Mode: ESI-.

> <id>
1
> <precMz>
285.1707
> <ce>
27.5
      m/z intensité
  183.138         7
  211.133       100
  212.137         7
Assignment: Ion formula probably C15H25O5-.
Fragment ions: 211.133 C12H19O3-; 183.138 C11H19O2-

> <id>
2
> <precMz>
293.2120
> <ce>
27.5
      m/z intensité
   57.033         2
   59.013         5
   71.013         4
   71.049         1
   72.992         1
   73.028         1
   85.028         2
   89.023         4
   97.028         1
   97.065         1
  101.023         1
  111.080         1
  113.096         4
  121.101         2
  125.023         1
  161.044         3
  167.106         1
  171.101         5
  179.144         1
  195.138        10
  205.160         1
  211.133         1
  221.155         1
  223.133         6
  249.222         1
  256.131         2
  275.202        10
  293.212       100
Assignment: Composition C18H29O3-; not identified further.

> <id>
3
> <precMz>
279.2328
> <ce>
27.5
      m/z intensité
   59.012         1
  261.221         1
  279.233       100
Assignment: Composition C18H31O2-; not identified further.

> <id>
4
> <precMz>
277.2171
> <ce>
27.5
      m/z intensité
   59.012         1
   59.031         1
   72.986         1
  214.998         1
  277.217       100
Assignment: Ion formula probably C18H29O2-.

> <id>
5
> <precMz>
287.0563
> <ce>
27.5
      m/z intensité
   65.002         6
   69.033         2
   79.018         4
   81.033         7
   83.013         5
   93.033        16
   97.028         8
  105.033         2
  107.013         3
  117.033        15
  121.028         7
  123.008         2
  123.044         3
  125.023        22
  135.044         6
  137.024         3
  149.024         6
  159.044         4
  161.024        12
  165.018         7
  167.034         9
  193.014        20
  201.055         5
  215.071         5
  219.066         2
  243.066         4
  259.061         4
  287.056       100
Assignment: Likely formula C15H12O6 ([M-H]-, ion C15H11O6-).

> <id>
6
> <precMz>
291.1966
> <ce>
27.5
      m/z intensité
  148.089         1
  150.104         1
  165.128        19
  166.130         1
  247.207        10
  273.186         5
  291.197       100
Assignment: Precursor loses H2O to 273.186, CO2 to 247.207.

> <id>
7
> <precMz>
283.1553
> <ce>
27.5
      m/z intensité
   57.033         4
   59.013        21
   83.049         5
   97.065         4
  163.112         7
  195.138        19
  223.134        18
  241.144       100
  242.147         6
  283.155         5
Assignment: Ranked ion formulas (unconfirmed): C15H23O5- 0.33. Precursor loses C2H2O to 241.144.

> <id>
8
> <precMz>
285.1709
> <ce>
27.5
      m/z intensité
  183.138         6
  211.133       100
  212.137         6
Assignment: Ion formula probably C15H25O5-.
Fragment ions: 211.133 C12H19O3-

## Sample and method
Study organism: Bombax ceiba
Mass spectrometer: Q Exactive
Project: Reference metabolome of Bombax ceiba, several tissues, redundant spectra removed
